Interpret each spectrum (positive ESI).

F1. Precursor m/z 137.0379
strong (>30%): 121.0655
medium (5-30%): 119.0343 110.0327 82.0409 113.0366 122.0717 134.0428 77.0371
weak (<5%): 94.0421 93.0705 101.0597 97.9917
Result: Formula: undetermined. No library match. It comes off at 0.5 min.

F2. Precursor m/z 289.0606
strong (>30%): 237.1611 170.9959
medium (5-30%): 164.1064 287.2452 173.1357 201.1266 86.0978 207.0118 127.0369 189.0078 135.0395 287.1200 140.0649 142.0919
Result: Formula: undetermined. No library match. It comes off at 0.6 min.

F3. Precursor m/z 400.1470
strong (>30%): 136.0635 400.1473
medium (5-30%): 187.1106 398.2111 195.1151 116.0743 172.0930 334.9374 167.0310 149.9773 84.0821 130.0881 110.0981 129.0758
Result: C15H22N5O8+; most likely C15H21N5O8 as [M+H]+. No structure assigned. Likely class: Purine nucleosides. A better scan would help confirm this. Estimated probability 0.90. It comes off at 0.6 min.
Annotated peaks: 400.1473: C15H22N5O8+ precursor | 187.1106: C11H13N3+• | 167.0310: C3H7N2O6+ | 136.0635: C7H8N2O+•
Ranked candidates for C15H21N5O8 [M+H]+: 0.31 Nc1ncnc2c1ncn2C1OC(COC2OC(CO)C(O)C2O)C(O)C1O | 0.16 Nc1ncnc2c1ncn2C1OC(CO)C(OC2OC(CO)C(O)C2O)C1O | 0.09 Nc1ncnc2c1ncn2C1OC(CO)C(O)C1OC1OC(CO)C(O)C1O | 0.04 Nc1ncnc2c1ncn2C1OC(COC2OCC(O)C(O)C2O)C(O)C1O | 0.03 OCC1OC(Nc2ncnc3c2ncn3C2OC(CO)C(O)C2O)C(O)C1O | 0.37 none of these

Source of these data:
Organism: Homo sapiens
Acquired on: maXis
Study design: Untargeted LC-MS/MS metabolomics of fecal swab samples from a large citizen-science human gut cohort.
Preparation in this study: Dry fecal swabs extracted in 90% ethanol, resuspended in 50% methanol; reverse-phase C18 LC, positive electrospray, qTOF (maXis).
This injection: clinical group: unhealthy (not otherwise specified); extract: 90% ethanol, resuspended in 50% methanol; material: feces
Data set: AmericanGut3K dataset
